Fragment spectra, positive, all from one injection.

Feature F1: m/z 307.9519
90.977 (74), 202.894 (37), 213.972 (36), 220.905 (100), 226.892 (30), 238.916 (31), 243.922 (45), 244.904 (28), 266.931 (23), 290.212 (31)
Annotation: Reads as inorganic or metal-containing ion. The spectrum may be mixed. Retention time: 32 s. CE 25.

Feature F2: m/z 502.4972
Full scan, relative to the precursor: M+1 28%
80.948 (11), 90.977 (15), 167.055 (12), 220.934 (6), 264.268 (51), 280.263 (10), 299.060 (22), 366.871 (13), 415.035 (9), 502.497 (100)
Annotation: Composition C34H64NO+; not identified further. This ion alone may not settle the call. Retention time: 38 s. CE 25.

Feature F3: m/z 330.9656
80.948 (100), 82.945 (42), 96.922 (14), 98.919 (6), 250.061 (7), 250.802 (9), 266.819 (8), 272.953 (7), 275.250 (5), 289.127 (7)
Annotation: Reads as inorganic or metal-containing ion. Retention time: 45 s. CE 25.

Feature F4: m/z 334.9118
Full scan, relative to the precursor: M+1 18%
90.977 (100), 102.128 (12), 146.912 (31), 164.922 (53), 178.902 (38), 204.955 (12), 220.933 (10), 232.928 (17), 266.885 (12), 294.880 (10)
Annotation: Reads as inorganic or metal-containing ion. Retention time: 26 s. CE 25.

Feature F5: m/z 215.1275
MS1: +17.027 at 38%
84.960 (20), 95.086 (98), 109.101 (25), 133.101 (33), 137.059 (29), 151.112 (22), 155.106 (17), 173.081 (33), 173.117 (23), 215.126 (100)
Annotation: Formula candidates: C11H19O4+ (56% of fragment height). Mass differences fit C2H2O to 173.117, C3H6 to 173.081, C2H4O2 to 155.106, CH2O2 + H2O to 151.112. Fragments with one fitting formula: 173.081 C8H13O4+, 151.112 C10H15O+, 109.101 C8H13+, 95.086 C7H11+. Retention time: 36 s. CE 25.

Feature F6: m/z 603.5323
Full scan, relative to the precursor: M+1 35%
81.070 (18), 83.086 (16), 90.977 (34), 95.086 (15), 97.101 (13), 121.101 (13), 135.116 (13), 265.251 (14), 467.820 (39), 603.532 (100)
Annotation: Fragments with one fitting formula: 121.101 C9H13+, 97.101 C7H13+, 95.086 C7H11+, 83.086 C6H11+, 81.070 C6H9+. Retention time: 24 s. CE 25.

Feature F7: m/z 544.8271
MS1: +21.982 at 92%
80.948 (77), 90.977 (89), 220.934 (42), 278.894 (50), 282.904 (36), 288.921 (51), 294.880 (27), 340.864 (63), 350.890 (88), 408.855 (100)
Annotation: Reads as inorganic or metal-containing ion. Retention time: 32 s. CE 25.

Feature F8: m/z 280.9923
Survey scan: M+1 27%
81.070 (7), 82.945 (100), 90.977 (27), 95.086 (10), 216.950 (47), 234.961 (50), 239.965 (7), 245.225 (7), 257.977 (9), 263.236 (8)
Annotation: No annotation. Retention time: 16 s. CE 25.

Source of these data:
Species: Homo sapiens
Acquired on: ABI Sciex 6600 TripleTOF
Material: Cultured cells
Genotype: circLARP2 knockout
Strain: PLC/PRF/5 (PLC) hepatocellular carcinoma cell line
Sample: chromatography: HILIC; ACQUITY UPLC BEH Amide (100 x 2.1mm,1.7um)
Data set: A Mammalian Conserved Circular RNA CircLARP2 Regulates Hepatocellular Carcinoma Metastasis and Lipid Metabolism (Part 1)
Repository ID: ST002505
